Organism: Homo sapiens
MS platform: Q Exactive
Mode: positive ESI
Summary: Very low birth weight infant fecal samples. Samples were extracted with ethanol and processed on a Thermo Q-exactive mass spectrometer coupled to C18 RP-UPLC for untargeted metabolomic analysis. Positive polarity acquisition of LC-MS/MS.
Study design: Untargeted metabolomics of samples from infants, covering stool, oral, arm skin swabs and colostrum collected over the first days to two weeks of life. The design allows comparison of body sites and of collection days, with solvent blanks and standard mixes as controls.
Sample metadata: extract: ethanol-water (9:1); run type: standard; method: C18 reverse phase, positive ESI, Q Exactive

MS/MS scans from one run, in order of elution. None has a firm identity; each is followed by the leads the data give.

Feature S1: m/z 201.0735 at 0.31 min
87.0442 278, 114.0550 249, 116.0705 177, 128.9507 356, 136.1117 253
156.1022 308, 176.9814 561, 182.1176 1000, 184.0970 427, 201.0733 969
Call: Likely inorganic or metal-containing ion. This scan alone may not settle the call. Estimated probability 0.78.

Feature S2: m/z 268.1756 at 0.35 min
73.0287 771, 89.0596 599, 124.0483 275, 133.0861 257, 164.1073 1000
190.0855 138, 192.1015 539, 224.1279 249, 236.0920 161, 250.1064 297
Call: Ion formula C11H26NO6+; adduct and structure open. This scan alone may not settle the call. Estimated probability 0.94.
Annotated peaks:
73.0287: C3H5O2+ (C8H21NO4 lost)
89.0596: C4H9O2+ (C7H17NO4 lost)
133.0861: C6H13O3+ (C5H13NO3 lost)
164.1073: C10H14NO+ (CH12O5 lost)

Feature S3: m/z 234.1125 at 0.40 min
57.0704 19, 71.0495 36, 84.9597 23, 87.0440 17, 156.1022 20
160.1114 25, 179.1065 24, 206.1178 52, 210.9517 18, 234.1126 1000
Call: Ion formula probably C13H16NO3+. Estimated probability 0.82.
Annotated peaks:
57.0704: C4H9+ (C9H7NO3 lost)
71.0495: C4H7O+ (C9H9NO2 lost)
87.0440: C4H7O2+ (C9H9NO lost)
160.1114: C11H14N+ (C2H2O3 lost)
179.1065: C11H15O2+ (C2HNO lost)
206.1178: C12H16NO2+ (CO lost)
234.1126: C13H16NO3+ precursor

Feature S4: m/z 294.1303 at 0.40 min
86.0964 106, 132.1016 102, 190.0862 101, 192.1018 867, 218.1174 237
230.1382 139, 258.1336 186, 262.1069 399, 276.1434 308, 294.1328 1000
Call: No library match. Formula: undetermined. Small ions: 86.0964 C5H12N+.

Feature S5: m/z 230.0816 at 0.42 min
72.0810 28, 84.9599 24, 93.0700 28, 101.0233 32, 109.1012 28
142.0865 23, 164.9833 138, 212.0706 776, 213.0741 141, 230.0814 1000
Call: Ion formula probably C13H12NO3+. Estimated probability 0.74.
Annotated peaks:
101.0233: C4H5O3+ (C9H7N lost)
212.0706: C13H10NO2+ (H2O lost)
230.0814: C13H12NO3+ precursor

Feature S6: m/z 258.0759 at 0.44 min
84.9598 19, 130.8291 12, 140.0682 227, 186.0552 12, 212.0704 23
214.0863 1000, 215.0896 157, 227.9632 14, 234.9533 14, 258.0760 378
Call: Ion formula probably C14H12NO4+. Estimated probability 0.80.
Annotated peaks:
214.0863: C13H12NO2+ (CO2 lost)
258.0760: C14H12NO4+ precursor

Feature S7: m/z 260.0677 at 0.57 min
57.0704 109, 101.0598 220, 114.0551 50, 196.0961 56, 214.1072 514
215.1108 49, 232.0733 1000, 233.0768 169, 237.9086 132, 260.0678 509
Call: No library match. Formula: undetermined. Mass differences fit CO to 232.0733. Small ions: 57.0704 C4H9+.

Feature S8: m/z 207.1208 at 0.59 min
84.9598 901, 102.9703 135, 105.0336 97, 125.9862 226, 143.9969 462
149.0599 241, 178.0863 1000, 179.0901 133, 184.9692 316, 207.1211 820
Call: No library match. Formula: undetermined.

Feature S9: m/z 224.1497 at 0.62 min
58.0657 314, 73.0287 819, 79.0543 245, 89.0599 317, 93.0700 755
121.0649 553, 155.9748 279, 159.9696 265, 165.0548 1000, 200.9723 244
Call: Ion formula probably C9H22NO5+. Another ion of the same compound would help confirm this. Estimated probability 0.54.
Annotated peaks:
58.0657: C3H8N+ (C6H14O5 lost)
73.0287: C3H5O2+ (C6H17NO3 lost)
79.0543: C6H7+ (C3H15NO5 lost)
89.0599: C4H9O2+ (C5H13NO3 lost)
93.0700: C7H9+ (C2H13NO5 lost)
121.0649: C8H9O+ (CH13NO4 lost)

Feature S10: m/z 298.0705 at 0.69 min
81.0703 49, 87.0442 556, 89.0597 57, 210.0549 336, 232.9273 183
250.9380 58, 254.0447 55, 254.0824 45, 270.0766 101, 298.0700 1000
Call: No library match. Formula: undetermined. Mass differences fit CO to 270.0766. Small ions: 89.0597 C4H9O2+, 87.0442 C4H7O2+, 81.0703 C6H9+.

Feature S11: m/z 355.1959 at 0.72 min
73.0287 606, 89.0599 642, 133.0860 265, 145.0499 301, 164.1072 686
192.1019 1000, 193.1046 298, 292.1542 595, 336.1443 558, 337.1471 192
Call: Ion formula C15H31O9+; adduct and structure open. This scan alone may not settle the call.

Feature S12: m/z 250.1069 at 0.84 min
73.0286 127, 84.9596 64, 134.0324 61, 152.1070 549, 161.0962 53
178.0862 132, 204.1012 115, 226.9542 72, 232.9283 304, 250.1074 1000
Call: C13H16NO4+; most likely C13H15NO4 as [M+H]+. No structure assigned. This scan alone may not settle the call. Estimated probability 0.76.
Annotated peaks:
73.0286: C3H5O2+ (C10H11NO2 lost)
152.1070: C9H14NO+ (C4H2O3 lost)
161.0962: C11H13O+ (C2H3NO3 lost)
178.0862: C10H12NO2+ (C3H4O2 lost)
204.1012: C12H14NO2+ (CH2O2 lost)
250.1074: C13H16NO4+ precursor

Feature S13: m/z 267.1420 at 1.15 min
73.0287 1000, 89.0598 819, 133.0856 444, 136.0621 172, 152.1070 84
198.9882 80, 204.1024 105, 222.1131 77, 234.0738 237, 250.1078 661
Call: C11H23O7+; most likely C11H22O7 as [M+H]+. No structure assigned. Estimated probability 0.81.
Annotated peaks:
73.0287: C3H5O2+ (C8H18O5 lost)
89.0598: C4H9O2+ (C7H14O5 lost)
133.0856: C6H13O3+ (C5H10O4 lost)
Chance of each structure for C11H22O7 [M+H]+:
O=COCCOCCOCCOCCOCCO (in silico), p=0.19
other, p=0.81

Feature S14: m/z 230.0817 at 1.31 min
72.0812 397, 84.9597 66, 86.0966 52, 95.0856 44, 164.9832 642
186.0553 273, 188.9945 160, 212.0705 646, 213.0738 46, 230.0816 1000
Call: Ion formula probably C13H12NO3+.

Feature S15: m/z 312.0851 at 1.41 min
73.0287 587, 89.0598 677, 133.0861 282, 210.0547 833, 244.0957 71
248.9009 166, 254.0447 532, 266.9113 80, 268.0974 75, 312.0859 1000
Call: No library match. Formula candidates: C17H14NO5+, score 0.18. Small ions: 89.0598 C4H9O2+, 73.0287 C3H5O2+.

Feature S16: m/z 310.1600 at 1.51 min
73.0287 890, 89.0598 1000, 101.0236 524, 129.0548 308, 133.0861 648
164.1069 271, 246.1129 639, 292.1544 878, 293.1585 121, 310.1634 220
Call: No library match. Formula: undetermined. Small ions: 101.0236 C4H5O3+, 89.0598 C4H9O2+, 73.0287 C3H5O2+.

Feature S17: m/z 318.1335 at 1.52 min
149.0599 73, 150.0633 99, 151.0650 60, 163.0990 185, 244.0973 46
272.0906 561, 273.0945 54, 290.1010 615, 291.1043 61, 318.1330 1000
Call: C17H20NO5+; most likely C17H19NO5 as [M+H]+. No structure assigned. This scan alone may not settle the call. Estimated probability 0.82.
Annotated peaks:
149.0599: C9H9O2+ (C8H11NO3 lost)
163.0990: C10H13NO+•
244.0973: C14H14NO3+ (C3H6O2 lost)
272.0906: C15H14NO4+ (C2H6O lost)
290.1010: C15H16NO5+ (C2H4 lost)
318.1330: C17H20NO5+ precursor

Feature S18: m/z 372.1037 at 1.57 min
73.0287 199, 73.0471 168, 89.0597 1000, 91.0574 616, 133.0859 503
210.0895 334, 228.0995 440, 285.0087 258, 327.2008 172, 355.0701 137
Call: C17H19NNaO7+; most likely C17H19NO7 as [M+Na]+. No structure assigned. Another ion of the same compound would help confirm this. Estimated probability 0.86.
Annotated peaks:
73.0287: C3H5O2+
89.0597: C4H9O2+
133.0859: C6H13O3+
210.0895: C12H13NNaO+ (C5H6O6 lost)
228.0995: C12H15NNaO2+ (C5H4O5 lost)

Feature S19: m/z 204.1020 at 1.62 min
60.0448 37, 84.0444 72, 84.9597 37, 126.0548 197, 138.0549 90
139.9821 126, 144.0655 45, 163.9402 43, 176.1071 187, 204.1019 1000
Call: Ion formula probably C12H14NO2+. This scan alone may not settle the call. Estimated probability 0.87.
Annotated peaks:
60.0448: C2H6NO+ (C10H8O lost)
84.0444: C4H6NO+ (C8H8O lost)
126.0548: C6H8NO2+ (C6H6 lost)
138.0549: C7H8NO2+ (C5H6 lost)
176.1071: C11H14NO+ (CO lost)
204.1019: C12H14NO2+ precursor

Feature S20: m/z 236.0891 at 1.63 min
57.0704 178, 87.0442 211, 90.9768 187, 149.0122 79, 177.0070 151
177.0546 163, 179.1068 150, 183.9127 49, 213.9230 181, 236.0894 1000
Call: Ion formula C10H15NNaO4+; adduct and structure open. Another ion of the same compound would help confirm this.

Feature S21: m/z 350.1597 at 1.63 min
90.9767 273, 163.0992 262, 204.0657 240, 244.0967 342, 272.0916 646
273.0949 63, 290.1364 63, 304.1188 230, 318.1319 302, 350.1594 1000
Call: C18H24NO6+; most likely C18H23NO6 as [M+H]+. No structure assigned. Estimated probability 0.84.
Annotated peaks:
163.0992: C10H13NO+•
204.0657: C11H10NO3+ (C7H14O3 lost)
244.0967: C14H14NO3+ (C4H10O3 lost)
272.0916: C15H14NO4+ (C3H10O2 lost)
304.1188: C16H18NO5+ (C2H6O lost)
318.1319: C17H20NO5+ (CH4O lost)
350.1594: C18H24NO6+ precursor
Chance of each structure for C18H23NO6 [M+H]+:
CCOC(=O)C1(C#N)C(c2ccccc2)C(OC)(OC)C1(OC)OC, p=0.29
other, p=0.71

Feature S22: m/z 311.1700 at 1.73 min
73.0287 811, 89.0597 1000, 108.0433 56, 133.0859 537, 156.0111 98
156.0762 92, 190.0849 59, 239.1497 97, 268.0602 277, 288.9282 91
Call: [M+H]+ of C13H26O8; a weak lead is O=COCCOCCOCCOCCOCCOCCO or something close to it. Class: Carboxylic acids and derivatives. Estimated probability 0.52.
Annotated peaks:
73.0287: C3H5O2+
89.0597: C4H9O2+
133.0859: C6H13O3+ (C7H14O5 lost)
239.1497: C10H23O6+ (C3H4O2 lost)
Chance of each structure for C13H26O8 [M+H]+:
O=COCCOCCOCCOCCOCCOCCO, p=0.40
O=C(O)CCOCCOCCOCCOCCOCCO, p=0.03
other, p=0.57

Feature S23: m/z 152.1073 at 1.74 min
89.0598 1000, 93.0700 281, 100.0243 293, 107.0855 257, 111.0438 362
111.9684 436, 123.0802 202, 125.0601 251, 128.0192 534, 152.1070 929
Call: Ion formula probably C9H14NO+. Some main peaks are unassigned, so the spectrum may be mixed.

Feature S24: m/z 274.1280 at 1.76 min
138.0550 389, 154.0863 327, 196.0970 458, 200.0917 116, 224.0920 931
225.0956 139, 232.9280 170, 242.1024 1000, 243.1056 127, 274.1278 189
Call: C12H20NO6+; most likely C12H19NO6 as [M+H]+. No structure assigned. Class: Carboxylic acids and derivatives. Estimated probability 0.87.
Annotated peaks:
138.0550: C7H8NO2+ (C5H12O4 lost)
154.0863: C8H12NO2+ (C4H8O4 lost)
196.0970: C10H14NO3+ (C2H6O3 lost)
200.0917: C9H14NO4+ (C3H6O2 lost)
224.0920: C11H14NO4+ (CH6O2 lost)
242.1024: C11H16NO5+ (CH4O lost)
274.1278: C12H20NO6+ precursor

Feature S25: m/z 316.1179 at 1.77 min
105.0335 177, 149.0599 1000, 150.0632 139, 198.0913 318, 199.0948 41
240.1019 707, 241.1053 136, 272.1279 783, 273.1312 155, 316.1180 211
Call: C17H18NO5+; most likely C17H17NO5 as [M+H]+. No structure assigned. Estimated probability 0.89.
Annotated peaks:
105.0335: C7H5O+
149.0599: C9H9O2+ (C8H9NO3 lost)
198.0913: C13H12NO+ (C4H6O4 lost)
240.1019: C15H14NO2+ (C2H4O3 lost)
272.1279: C16H18NO3+ (CO2 lost)
316.1180: C17H18NO5+ precursor

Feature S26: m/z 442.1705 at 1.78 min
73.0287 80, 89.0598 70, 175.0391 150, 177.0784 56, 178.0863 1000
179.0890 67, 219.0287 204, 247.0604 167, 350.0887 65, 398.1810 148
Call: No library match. Formula: undetermined. Mass differences fit CO2 to 398.1810. Small ions: 89.0598 C4H9O2+, 73.0287 C3H5O2+.

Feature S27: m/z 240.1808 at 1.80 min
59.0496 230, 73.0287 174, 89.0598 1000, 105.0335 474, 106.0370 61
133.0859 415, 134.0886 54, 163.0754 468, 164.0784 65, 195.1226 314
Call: Ion formula probably C10H26NO5+. Class: Organooxygen compounds. Estimated probability 0.68.
Annotated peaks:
59.0496: C3H7O+ (C7H19NO4 lost)
73.0287: C3H5O2+ (C7H21NO3 lost)
89.0598: C4H9O2+ (C6H17NO3 lost)
195.1226: C8H19O5+ (C2H7N lost)
Chance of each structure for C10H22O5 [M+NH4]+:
3,6,9,12-Tetraoxatetradecan-1-ol, CCOCCOCCOCCOCCO, p=0.26
Tetraglyme, COCCOCCOCCOCCOC, p=0.05
other, p=0.69

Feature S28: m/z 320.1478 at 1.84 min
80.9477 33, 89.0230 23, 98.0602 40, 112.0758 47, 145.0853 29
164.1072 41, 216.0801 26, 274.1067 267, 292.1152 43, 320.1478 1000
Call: C17H22NO5+; most likely C17H21NO5 as [M+H]+. No structure assigned. This scan alone may not settle the call. Estimated probability 0.76.
Annotated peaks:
89.0230: C3H5O3+
98.0602: C5H8NO+
112.0758: C6H10NO+
145.0853: C7H13O3+ (C10H9NO2 lost)
164.1072: C10H14NO+ (C7H8O4 lost)
216.0801: C16H10N+ (CH12O5 lost)
274.1067: C15H16NO4+ (C2H6O lost)
320.1478: C17H22NO5+ precursor

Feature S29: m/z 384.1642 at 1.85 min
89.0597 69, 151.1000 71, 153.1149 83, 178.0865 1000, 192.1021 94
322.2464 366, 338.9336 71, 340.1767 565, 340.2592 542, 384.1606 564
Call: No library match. Formula: undetermined. Small ions: 89.0597 C4H9O2+.

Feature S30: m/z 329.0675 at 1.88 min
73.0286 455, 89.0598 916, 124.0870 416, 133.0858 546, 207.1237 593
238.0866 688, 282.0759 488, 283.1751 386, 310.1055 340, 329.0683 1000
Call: Ion formula C13H14N4NaO3S+; adduct and structure open. Another ion of the same compound would help confirm this.
